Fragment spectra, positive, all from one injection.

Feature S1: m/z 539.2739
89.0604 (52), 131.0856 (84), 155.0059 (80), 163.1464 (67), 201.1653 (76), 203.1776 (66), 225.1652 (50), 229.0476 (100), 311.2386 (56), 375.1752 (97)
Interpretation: Ion formula probably C28H44O8P+. Another ion of the same compound would help confirm this. It comes off at 16.3 min.
Assigned peaks: 311.2386: C22H31O+; 225.1652: C17H21+; 203.1776: C15H23+; 201.1653: C15H21+; 163.1464: C12H19+; 131.0856: C10H11+

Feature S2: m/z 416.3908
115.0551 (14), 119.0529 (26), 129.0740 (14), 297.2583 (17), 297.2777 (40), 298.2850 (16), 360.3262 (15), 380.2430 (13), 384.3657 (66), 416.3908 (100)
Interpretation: Neutral losses: CH4O to 384.3657, C4H8 to 360.3262. Formula: undetermined. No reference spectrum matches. It comes off at 16.3 min.

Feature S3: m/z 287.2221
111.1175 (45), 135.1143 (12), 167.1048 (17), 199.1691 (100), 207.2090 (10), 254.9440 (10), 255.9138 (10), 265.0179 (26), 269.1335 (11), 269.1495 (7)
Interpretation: Likely formula C16H30O4 ([M+H]+, ion C16H31O4+). It comes off at 16.4 min.
Candidates for C16H30O4 [M+H]+, with the chance of each: 2,2,4-Trimethyl-1,3-pentadienol diisobutyrate, CC(C)C(=O)OCC(C)(C)C(OC(=O)C(C)C)C(C)C: 39%; 2,4,4-trimethylpentane-1,3-diyl bis(2-methylpropanoate), CC(C)C(=O)OCC(C)C(OC(=O)C(C)C)C(C)(C)C: 3%; none of these: 58%
Assigned peaks: 207.2090: C15H27+; 199.1691: C12H23O2+; 111.1175: C8H15+

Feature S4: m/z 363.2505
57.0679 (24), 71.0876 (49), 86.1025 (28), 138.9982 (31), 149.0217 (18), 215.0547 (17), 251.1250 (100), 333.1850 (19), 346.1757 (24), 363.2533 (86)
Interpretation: Ion formula probably C22H35O4+. A better scan would help confirm this. It comes off at 16.4 min.

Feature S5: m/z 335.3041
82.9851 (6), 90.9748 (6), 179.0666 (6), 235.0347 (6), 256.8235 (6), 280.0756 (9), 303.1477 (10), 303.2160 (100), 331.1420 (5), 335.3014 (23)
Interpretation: Ion formula C19H40N2NaO+; adduct and structure open. Another ion of the same compound would help confirm this. Much of the strong signal is not assigned to this ion. It comes off at 16.4 min.

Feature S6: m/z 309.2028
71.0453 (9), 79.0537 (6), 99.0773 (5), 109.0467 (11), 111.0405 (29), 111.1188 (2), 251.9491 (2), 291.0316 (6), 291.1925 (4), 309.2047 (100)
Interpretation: Tentatively 2,2,4-Trimethyl-1,3-pentadienol diisobutyrate, CC(C)C(=O)OCC(C)(C)C(OC(=O)C(C)C)C(C)C (C16H30O4, [M+Na]+). It comes off at 16.4 min.
Candidates for C16H30O4 [M+Na]+, with the chance of each: 2,2,4-Trimethyl-1,3-pentadienol diisobutyrate, CC(C)C(=O)OCC(C)(C)C(OC(=O)C(C)C)C(C)C: 61%; none of these: 39%
Assigned peaks: 309.2047: C16H30NaO4+ (precursor); 291.1925: C16H28NaO3+; 111.0405: C4H8NaO2+; 79.0537: C6H7+

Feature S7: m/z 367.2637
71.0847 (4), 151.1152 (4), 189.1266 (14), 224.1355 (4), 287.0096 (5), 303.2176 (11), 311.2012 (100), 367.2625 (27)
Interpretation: Ion formula probably C25H35O2+. A better scan would help confirm this. It comes off at 16.4 min.
Assigned peaks: 367.2625: C25H35O2+ (precursor); 311.2012: C21H27O2+; 189.1266: C13H17O+; 71.0847: C5H11+

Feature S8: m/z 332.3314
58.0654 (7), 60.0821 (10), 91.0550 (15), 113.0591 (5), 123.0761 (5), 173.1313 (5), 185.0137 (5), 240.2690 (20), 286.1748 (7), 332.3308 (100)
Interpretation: Tentatively Benzyl-dimethyl-tetradecylammonium, CCCCCCCCCCCCCC[N+](C)(C)Cc1ccccc1 or a related isomer (C23H42N, [M]+). It comes off at 16.4 min.

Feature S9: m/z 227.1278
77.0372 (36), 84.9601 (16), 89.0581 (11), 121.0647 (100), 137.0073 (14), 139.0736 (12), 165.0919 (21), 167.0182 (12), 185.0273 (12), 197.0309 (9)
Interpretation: Ion formula probably C12H19O4+. It comes off at 16.5 min.
Assigned peaks: 165.0919: C10H13O2+; 139.0736: C8H11O2+; 121.0647: C8H9O+; 89.0581: C4H9O2+; 77.0372: C6H5+

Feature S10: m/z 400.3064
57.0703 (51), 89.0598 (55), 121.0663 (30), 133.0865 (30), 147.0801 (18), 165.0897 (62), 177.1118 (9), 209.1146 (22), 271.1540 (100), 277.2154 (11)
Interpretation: Likely Triton X-45(n=4), CC(C)(C)CC(C)(C)c1ccc(OCCOCCOCCOCCO)cc1 (C22H38O5, [M+NH4]+). Class: Benzene and substituted derivatives. It comes off at 16.5 min.
Candidates for C22H38O5 [M+NH4]+, with the chance of each: Triton X-45(n=4), CC(C)(C)CC(C)(C)c1ccc(OCCOCCOCCOCCO)cc1: 78%; none of these: 22%
Assigned peaks: 271.1540: C14H23O5+ from *c1ccc(OCCOCCOCCOCCO)cc1; 209.1146: C12H17O3+; 165.0897: C10H13O2+; 147.0801: C10H11O+; 121.0663: C8H9O+; 57.0703: C4H9+ from *C(C)(C)C

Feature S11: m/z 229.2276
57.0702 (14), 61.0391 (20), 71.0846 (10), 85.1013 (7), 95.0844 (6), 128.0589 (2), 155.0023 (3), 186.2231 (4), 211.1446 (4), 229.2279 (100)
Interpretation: [M+H]+ of C13H28N2O; probably dodecylurea, CCCCCCCCCCCCNC(N)=O or a near isomer. It comes off at 16.5 min.
Candidates for C13H28N2O [M+H]+, with the chance of each: dodecylurea, CCCCCCCCCCCCNC(N)=O: 71%; none of these: 29%
Assigned peaks: 229.2279: C13H29N2O+ (precursor); 186.2231: C12H28N+; 95.0844: C7H11+; 85.1013: C6H13+; 71.0846: C5H11+; 57.0702: C4H9+

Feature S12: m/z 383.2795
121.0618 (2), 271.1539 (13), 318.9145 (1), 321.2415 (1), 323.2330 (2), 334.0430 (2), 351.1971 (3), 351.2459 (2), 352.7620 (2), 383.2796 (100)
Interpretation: Ion formula C22H39O5+; adduct and structure open. A better scan would help confirm this. It comes off at 16.5 min.

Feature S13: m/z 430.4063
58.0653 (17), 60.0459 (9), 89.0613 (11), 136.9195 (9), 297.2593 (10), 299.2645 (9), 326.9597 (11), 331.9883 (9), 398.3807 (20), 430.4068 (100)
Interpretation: Neutral losses: CH4O to 398.3807. Formula: undetermined. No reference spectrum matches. It comes off at 16.5 min.

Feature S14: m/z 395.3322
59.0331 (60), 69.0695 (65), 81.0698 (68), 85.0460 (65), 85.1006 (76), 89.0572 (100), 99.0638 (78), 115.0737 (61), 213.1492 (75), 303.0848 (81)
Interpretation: Formula: undetermined. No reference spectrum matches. It comes off at 16.5 min.

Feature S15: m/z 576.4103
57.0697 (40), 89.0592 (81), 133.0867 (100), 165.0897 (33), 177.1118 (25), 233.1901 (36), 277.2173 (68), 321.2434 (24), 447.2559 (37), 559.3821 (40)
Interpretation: Tentatively Anapoe-X-114, CC(C)(C)CC(C)(C)c1ccc(OCCOCCOCCOCCOCCOCCOCCOCCO)cc1 (C30H54O9, [M+NH4]+). It comes off at 16.6 min.
Candidates for C30H54O9 [M+NH4]+, with the chance of each: Anapoe-X-114, CC(C)(C)CC(C)(C)c1ccc(OCCOCCOCCOCCOCCOCCOCCOCCO)cc1: 52%; CCCCCCCCc1ccc(OCCOCCOCCOCCOCCOCCOCCOCCO)cc1: 11%; none of these: 37%
Assigned peaks: 559.3821: C30H55O9+; 447.2559: C22H39O9+; 277.2173: C18H29O2+; 233.1901: C16H25O+; 177.1118: C8H17O4+; 165.0897: C10H13O2+; 133.0867: C6H13O3+; 89.0592: C4H9O2+; 57.0697: C4H9+

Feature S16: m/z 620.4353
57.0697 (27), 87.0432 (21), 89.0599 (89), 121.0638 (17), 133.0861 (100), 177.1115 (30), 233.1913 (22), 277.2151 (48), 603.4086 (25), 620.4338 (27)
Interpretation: Tentatively CCCCCCCCc1ccc(OCCOCCOCCOCCOCCOCCOCCOCCOCCO)cc1 or a related isomer (C32H58O10, [M+NH4]+). Class: Benzene and substituted derivatives. It comes off at 16.6 min.
Candidates for C32H58O10 [M+NH4]+, with the chance of each: Igepal CA, CC(C)(C)CC(C)(C)c1ccc(OCCOCCOCCOCCOCCOCCOCCOCCOCCO)cc1: 30%; CCCCCCCCc1ccc(OCCOCCOCCOCCOCCOCCOCCOCCOCCO)cc1: 14%; none of these: 56%
Assigned peaks: 620.4338: C32H62NO10+ (precursor); 603.4086: C32H59O10+; 277.2151: C18H29O2+; 233.1913: C16H25O+; 177.1115: C8H17O4+; 133.0861: C6H13O3+; 121.0638: C8H9O+; 89.0599: C4H9O2+; 87.0432: C4H7O2+; 57.0697: C4H9+

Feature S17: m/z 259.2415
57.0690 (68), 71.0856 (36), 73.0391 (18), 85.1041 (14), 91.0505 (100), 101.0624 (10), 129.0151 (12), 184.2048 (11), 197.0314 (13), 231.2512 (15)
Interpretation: Formula: undetermined. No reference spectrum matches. It comes off at 16.6 min.

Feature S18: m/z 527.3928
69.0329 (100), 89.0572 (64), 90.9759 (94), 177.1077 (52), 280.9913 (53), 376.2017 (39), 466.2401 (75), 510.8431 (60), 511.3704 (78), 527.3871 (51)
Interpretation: Formula: undetermined. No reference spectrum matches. It comes off at 16.7 min.

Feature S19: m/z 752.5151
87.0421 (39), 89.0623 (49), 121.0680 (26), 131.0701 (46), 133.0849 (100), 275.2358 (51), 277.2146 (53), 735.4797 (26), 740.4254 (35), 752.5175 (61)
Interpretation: Ion formula probably C38H74NO13+. It comes off at 16.7 min.
Assigned peaks: 752.5175: C38H74NO13+ (precursor); 735.4797: C38H71O13+; 277.2146: C18H29O2+; 275.2358: C19H31O+; 133.0849: C6H13O3+; 131.0701: C6H11O3+; 87.0421: C4H7O2+

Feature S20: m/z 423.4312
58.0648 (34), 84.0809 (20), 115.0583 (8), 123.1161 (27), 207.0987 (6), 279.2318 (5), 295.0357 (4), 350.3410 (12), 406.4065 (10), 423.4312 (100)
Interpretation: Likely formula C27H54N2O ([M+H]+, ion C27H55N2O+). It comes off at 16.7 min.
Candidates for C27H54N2O [M+H]+, with the chance of each: N-(2,2,6,6-tetramethylpiperidin-4-yl)octadecanamide, CCCCCCCCCCCCCCCCCC(=O)NC1CC(C)(C)NC(C)(C)C1: 38%; none of these: 62%
Assigned peaks: 423.4312: C27H55N2O+ (precursor); 406.4065: C27H52NO+; 350.3410: C23H44NO+; 123.1161: C9H15+; 84.0809: C5H10N+; 58.0648: C3H8N+

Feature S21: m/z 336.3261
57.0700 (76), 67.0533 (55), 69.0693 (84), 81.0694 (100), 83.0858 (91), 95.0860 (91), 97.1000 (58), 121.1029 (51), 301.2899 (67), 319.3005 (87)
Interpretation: A weak lead: FA 22:2 amide, C22H41NO, [M+H]+. It comes off at 16.7 min.
Assigned peaks: 319.3005: C22H39O+; 301.2899: C22H37+; 97.1000: C7H13+; 95.0860: C7H11+; 83.0858: C6H11+; 81.0694: C6H9+; 69.0693: C5H9+; 67.0533: C5H7+; 57.0700: C4H9+

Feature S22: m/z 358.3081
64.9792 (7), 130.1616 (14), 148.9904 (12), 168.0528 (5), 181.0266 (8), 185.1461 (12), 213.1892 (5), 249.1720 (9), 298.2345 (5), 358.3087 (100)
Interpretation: Ion formula probably C22H41NNaO+. Another ion of the same compound would help confirm this. It comes off at 16.8 min.

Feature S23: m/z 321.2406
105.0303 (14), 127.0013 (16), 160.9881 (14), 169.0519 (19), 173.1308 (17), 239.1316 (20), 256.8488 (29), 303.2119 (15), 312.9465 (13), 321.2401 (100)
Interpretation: Ion formula probably C18H34NaO3+. Another ion of the same compound would help confirm this. Much of the strong signal is not assigned to this ion. It comes off at 16.8 min.

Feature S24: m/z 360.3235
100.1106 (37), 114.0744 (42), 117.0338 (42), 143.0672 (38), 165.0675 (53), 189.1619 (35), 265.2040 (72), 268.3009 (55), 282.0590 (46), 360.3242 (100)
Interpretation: Ion formula C22H43NNaO+; adduct and structure open. Another ion of the same compound would help confirm this. It comes off at 16.8 min.

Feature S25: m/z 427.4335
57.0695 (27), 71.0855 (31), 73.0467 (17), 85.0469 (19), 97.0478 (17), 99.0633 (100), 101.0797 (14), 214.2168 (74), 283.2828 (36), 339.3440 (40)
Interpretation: Formula: undetermined. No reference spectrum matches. It comes off at 16.8 min.

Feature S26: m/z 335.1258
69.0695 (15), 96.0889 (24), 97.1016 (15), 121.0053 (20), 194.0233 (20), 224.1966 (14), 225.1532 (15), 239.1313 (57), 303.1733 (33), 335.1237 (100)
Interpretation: Formula: undetermined. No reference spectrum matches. It comes off at 16.8 min.

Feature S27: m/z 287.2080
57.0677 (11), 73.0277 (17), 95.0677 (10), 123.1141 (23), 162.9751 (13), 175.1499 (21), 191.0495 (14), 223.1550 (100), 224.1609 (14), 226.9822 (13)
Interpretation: Formula: undetermined. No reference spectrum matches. It comes off at 16.8 min.

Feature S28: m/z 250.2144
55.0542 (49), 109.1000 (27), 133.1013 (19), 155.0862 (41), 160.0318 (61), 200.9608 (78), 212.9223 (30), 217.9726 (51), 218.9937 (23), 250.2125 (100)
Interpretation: Ion formula C14H29NNaO+; adduct and structure open. Another ion of the same compound would help confirm this. Much of the strong signal is not assigned to this ion. It comes off at 16.8 min.

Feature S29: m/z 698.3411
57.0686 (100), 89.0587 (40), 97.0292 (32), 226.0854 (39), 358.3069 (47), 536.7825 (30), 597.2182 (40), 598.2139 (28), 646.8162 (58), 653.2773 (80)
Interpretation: Neutral losses: C2H7N to 653.2773. Formula: undetermined. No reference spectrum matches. It comes off at 16.9 min.

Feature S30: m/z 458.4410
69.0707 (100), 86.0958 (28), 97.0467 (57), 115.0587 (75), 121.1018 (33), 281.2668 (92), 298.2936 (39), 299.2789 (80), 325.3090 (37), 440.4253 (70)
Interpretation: Formula: undetermined. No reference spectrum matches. It comes off at 16.9 min.

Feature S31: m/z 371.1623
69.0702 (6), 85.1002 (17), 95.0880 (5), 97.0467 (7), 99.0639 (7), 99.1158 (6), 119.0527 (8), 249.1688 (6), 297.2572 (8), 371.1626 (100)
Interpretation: Formula: undetermined. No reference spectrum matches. It comes off at 16.9 min.

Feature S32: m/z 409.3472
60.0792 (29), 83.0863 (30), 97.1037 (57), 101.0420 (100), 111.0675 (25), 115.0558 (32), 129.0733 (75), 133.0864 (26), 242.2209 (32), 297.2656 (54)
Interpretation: Formula: undetermined. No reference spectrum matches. It comes off at 16.9 min.

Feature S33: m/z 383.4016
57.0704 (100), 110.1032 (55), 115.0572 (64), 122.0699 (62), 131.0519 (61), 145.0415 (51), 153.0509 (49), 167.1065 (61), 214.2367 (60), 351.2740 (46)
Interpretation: Formula: undetermined. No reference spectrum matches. It comes off at 16.9 min.

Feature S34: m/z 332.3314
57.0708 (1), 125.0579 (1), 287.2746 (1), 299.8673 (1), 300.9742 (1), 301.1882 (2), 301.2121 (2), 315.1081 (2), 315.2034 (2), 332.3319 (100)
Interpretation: Ion formula C23H42N+; adduct and structure open. A better scan would help confirm this. It comes off at 16.9 min.

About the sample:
Species: Mus musculus
Acquired on: 6545 Q-TOF LC/MS
Extract: chloroform-methanol-water (1:3:1)
Material: bronchoalveolar lavage fluid
Latitude and longitude as deposited: 40.00 N, 83.02 W
Health: ARDS model
Treatment: sham (no EV treatment)
Project: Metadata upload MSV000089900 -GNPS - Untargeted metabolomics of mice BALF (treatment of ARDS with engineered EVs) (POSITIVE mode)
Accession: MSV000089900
